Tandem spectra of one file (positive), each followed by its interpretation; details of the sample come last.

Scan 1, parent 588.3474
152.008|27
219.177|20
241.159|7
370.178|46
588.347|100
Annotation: Likely CC(C)(C)c1cc(Cn2c(=O)[nH]c(=O)n(Cc3cc(C(C)(C)C)c(O)c(C(C)(C)C)c3)c2=O)cc(C(C)(C)C)c1O (C33H47N3O5, [M+Na]+). Class: Benzene and substituted derivatives. RT 1720 s.
Annotated peaks: 588.347 = C33H47N3NaO5+ precursor; 152.008 = C3H3N3NaO3+
Ranked candidates for C33H47N3O5 [M+Na]+: 0.75 CC(C)(C)c1cc(Cn2c(=O)[nH]c(=O)n(Cc3cc(C(C)(C)C)c(O)c(C(C)(C)C)c3)c2=O)cc(C(C)(C)C)c1O; 0.25 something else

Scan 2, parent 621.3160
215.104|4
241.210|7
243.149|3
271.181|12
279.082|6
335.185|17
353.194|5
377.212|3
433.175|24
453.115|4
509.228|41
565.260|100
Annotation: Likely formula C33H50O7P2 ([M+H]+, ion C33H51O7P2+). Class: Benzene and substituted derivatives. A better scan would help confirm this. RT 1770 s.
Annotated peaks: 565.260 = C29H43O7P2+ (C4H8 lost); 509.228 = C26H39O6P2+ (C7H12O lost); 433.175 = C23H31O4P2+ (C10H20O3 lost); 353.194 = C19H30O4P+
Ranked candidates for C33H50O7P2 [M+H]+: 0.29 CC(C)(C)c1ccc(OP2OCC3(CO2)COP(=O)(Oc2ccc(C(C)(C)C)cc2C(C)(C)C)OC3)c(C(C)(C)C)c1; 0.03 CC(C)(C)c1ccc(OP2(=O)OCC3(CO2)COP(=O)(c2ccc(C(C)(C)C)cc2C(C)(C)C)OC3)c(C(C)(C)C)c1 (in silico); 0.68 something else

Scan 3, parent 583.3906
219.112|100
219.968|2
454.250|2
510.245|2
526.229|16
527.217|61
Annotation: Best ion formula, uncertain: C33H51N4O5+. Another ion of the same compound would help confirm this. RT 1771 s.
Annotated peaks: 219.112 = C7H15N4O4+

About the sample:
Source: Mus musculus
Instrument: LTQ Orbitrap Velos
Preparation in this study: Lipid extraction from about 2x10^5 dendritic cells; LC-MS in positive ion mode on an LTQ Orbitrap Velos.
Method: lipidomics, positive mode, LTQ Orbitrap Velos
Treatment: untreated
Time: 0 h
Material: dendritic cells
Data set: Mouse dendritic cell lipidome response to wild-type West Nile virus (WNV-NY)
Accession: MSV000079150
